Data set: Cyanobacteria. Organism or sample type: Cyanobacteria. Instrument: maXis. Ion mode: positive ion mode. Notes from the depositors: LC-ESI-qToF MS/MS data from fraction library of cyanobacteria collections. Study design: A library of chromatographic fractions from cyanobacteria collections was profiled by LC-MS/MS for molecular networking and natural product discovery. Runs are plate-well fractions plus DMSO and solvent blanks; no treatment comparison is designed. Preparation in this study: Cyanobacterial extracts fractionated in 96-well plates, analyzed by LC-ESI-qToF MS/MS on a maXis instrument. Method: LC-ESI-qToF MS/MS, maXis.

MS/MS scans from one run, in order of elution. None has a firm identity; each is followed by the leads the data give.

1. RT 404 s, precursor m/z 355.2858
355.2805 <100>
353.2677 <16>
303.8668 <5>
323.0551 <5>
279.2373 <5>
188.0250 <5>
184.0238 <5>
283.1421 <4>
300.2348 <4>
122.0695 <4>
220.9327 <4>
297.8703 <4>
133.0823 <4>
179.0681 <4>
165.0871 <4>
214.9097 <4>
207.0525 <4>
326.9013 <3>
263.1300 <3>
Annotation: Tentative composition C21H39O4+. A better scan would help confirm this.

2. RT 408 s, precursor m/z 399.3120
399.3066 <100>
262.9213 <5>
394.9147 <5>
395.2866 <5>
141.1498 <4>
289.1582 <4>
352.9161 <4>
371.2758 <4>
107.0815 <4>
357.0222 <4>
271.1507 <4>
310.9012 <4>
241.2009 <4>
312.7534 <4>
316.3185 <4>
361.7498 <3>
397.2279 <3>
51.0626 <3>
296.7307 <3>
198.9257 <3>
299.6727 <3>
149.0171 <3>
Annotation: Tentative composition C21H44NaO5+. Another ion of the same compound would help confirm this.

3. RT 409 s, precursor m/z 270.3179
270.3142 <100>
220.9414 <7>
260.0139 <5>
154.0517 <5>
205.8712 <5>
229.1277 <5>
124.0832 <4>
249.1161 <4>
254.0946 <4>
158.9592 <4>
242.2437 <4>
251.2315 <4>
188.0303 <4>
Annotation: Tentative composition C18H40N+. A better scan would help confirm this.

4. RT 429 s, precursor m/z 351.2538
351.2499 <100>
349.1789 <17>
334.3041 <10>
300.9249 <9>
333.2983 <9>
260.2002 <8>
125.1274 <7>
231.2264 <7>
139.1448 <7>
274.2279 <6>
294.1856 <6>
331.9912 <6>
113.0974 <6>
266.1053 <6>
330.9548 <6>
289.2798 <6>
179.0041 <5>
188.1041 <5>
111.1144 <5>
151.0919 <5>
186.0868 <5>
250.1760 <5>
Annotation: Tentative composition C19H36NaO4+. Another ion of the same compound would help confirm this.

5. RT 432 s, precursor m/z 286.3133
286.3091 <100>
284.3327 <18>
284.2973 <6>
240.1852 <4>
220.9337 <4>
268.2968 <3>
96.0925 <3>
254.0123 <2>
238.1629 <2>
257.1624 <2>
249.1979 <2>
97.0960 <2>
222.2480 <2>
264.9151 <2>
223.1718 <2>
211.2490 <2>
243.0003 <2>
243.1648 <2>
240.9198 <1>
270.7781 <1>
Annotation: Tentative composition C18H40NO+. A better scan would help confirm this.

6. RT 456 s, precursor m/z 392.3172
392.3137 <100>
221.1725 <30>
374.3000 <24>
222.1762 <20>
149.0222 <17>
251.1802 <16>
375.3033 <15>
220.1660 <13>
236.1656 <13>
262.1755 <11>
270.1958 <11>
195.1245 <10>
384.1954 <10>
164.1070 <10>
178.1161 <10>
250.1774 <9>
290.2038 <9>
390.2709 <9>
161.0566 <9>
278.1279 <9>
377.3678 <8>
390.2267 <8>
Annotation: Tentative composition C24H42NO3+. A better scan would help confirm this. Much of the strong signal is not assigned to this ion.

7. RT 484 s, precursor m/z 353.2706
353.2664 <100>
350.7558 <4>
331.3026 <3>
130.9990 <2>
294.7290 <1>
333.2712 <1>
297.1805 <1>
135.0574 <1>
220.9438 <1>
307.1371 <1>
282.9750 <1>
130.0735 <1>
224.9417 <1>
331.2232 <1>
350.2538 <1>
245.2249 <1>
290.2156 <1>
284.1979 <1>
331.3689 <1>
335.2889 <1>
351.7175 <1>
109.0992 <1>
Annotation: Tentative composition C19H38NaO4+. Another ion of the same compound would help confirm this.

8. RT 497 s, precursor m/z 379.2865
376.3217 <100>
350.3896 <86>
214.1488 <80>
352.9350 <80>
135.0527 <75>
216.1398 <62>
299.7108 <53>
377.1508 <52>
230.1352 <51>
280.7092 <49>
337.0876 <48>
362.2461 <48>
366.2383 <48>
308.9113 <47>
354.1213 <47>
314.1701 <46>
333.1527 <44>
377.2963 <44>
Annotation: Composition C21H40NaO4+; not identified further. Another ion of the same compound would help confirm this.
